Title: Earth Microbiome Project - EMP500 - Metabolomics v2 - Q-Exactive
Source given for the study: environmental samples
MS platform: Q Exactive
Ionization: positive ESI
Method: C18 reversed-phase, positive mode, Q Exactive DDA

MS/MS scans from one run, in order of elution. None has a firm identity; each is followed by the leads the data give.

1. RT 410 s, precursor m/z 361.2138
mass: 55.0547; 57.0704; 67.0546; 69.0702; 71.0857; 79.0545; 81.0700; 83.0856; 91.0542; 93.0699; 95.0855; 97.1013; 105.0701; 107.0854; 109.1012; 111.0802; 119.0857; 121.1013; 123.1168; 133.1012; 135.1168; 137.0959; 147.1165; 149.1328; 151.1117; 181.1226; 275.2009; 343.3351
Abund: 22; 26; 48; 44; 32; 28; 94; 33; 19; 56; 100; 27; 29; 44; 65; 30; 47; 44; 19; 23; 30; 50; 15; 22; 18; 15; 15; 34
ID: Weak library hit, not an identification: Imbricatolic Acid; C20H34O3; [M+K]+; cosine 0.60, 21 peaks. Tentative formulas, best first: C18H34O5P+ (score 0.17, explains 92%). Small ions: 151.1117 C10H15O+, 149.1328 C11H17+, 137.0959 C9H13O+, 123.1168 C9H15+, 119.0857 C9H11+, 111.0802 C7H11O+, 109.1012 C8H13+, 107.0854 C8H11+, 105.0701 C8H9+, 97.1013 C7H13+, 95.0855 C7H11+, 93.0699 C7H9+, 91.0542 C7H7+, 83.0856 C6H11+, 81.0700 C6H9+, 79.0545 C6H7+, 71.0857 C5H11+, 69.0702 C5H9+, 67.0546 C5H7+, 55.0547 C4H7+. Possible markers: 91.0542 (benzyl or tropylium).

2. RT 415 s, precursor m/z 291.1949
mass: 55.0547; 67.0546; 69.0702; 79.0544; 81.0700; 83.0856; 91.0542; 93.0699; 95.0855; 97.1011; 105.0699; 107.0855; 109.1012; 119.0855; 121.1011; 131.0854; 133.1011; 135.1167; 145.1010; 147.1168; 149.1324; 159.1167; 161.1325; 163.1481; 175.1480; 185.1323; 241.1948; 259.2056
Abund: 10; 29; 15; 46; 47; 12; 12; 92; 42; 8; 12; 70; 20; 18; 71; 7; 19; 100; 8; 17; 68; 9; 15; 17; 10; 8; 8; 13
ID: Tentative composition C18H27O3+. This scan alone may not settle the call. Confidence 0.80.
Fragment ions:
- 55.0547 C4H7+
- 67.0546 C5H7+
- 69.0702 C5H9+
- 79.0544 C6H7+
- 81.0700 C6H9+
- 83.0856 C6H11+
- 91.0542 C7H7+
- 93.0699 C7H9+
- 95.0855 C7H11+
- 97.1011 C7H13+
- 105.0699 C8H9+
- 107.0855 C8H11+
- 109.1012 C8H13+
- 119.0855 C9H11+
- 149.1324 C11H17+
- 159.1167 C12H15+
- 161.1325 C12H17+
- 163.1481 C12H19+
- 175.1480 C13H19+
- 185.1323 C14H17+

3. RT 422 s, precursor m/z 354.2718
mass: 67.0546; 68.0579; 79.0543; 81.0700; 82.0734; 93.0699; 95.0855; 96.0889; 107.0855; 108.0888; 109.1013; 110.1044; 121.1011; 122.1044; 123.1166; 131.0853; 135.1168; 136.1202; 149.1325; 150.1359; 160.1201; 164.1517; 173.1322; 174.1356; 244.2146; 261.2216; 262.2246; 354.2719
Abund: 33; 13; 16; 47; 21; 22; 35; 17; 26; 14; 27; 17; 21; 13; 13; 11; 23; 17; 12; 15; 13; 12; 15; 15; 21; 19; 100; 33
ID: C21H37O4+; most likely C21H36O4 as [M+H]+. No structure assigned. The selected precursor is its M+1 isotope peak. Confidence 0.71.

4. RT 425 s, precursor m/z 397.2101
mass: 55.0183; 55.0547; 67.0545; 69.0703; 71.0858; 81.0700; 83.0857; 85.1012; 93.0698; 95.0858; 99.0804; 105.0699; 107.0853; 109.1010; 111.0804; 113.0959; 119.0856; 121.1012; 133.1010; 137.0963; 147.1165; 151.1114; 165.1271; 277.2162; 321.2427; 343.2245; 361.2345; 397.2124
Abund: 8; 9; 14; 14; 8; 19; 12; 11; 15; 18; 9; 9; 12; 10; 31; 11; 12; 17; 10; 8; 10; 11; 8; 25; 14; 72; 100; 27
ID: Precursor loses HCl to 361.2345. Small ions: 165.1271 C11H17O+, 151.1114 C10H15O+, 137.0963 C9H13O+, 119.0856 C9H11+, 113.0959 C7H13O+, 111.0804 C7H11O+, 109.1010 C8H13+, 107.0853 C8H11+, 105.0699 C8H9+, 99.0804 C6H11O+, 95.0858 C7H11+, 93.0698 C7H9+, 85.1012 C6H13+, 83.0857 C6H11+, 81.0700 C6H9+, 71.0858 C5H11+, 69.0703 C5H9+, 67.0545 C5H7+, 55.0547 C4H7+.

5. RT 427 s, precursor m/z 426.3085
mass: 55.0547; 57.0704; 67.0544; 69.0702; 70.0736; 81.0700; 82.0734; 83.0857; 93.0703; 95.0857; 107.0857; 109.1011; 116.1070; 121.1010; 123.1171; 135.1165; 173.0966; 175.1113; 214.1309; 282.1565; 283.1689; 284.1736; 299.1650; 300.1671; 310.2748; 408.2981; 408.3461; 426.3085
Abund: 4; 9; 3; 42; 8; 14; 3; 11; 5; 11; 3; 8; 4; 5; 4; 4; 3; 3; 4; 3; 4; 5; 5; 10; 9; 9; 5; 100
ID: Ion formula C28H41O3+; adduct and structure open. The selected precursor is its M+1 isotope peak. Confidence 0.96.

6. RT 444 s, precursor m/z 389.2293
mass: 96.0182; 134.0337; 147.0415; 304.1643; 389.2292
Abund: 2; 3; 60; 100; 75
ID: Not annotated.

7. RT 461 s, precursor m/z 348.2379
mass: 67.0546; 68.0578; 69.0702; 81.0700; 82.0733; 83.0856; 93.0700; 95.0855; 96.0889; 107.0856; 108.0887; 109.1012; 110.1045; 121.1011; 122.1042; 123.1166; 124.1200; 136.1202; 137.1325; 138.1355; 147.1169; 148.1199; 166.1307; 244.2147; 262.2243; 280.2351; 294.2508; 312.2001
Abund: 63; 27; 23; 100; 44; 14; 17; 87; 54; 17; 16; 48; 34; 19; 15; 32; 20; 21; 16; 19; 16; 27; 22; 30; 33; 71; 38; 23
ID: Tentative composition C17H34NO6+.

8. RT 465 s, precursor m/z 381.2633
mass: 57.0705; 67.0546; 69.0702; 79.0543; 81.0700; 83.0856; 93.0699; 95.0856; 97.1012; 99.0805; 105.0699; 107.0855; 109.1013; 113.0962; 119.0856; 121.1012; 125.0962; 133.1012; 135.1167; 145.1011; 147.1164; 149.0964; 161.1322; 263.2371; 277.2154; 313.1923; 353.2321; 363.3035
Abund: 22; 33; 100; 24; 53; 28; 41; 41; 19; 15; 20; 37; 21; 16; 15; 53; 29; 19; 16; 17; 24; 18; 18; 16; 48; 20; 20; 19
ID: C22H37O5+; most likely C22H36O5 as [M+H]+. No structure assigned. Confidence 0.82.
Fragment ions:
- 57.0705 C4H9+
- 67.0546 C5H7+
- 69.0702 C5H9+
- 79.0543 C6H7+
- 81.0700 C6H9+
- 83.0856 C6H11+
- 93.0699 C7H9+
- 95.0856 C7H11+
- 97.1012 C7H13+
- 99.0805 C6H11O+
- 105.0699 C8H9+
- 107.0855 C8H11+
- 109.1013 C8H13+
- 113.0962 C7H13O+
- 119.0856 C9H11+
- 125.0962 C8H13O+
- 149.0964 C10H13O+
- 161.1322 C12H17+
- 263.2371 C18H31O+
- 277.2154 C18H29O2+
- 353.2321 C20H33O5+

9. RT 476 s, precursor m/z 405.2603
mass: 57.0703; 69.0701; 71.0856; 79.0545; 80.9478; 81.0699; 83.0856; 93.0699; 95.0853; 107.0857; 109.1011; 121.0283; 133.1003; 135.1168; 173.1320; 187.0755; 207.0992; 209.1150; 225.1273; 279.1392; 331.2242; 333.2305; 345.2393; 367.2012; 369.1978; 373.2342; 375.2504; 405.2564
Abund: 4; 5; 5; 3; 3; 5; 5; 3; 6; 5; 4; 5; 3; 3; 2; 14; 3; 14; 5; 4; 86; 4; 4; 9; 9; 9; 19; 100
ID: Precursor loses CH2O to 375.2504, CH4O to 373.2342. Small ions: 107.0857 C8H11+, 95.0853 C7H11+, 83.0856 C6H11+, 81.0699 C6H9+, 71.0856 C5H11+, 69.0701 C5H9+.

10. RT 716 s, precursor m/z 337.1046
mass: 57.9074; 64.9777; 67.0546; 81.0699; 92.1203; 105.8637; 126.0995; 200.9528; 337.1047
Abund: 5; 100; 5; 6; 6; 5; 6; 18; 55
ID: Small ions: 81.0699 C6H9+, 67.0546 C5H7+.
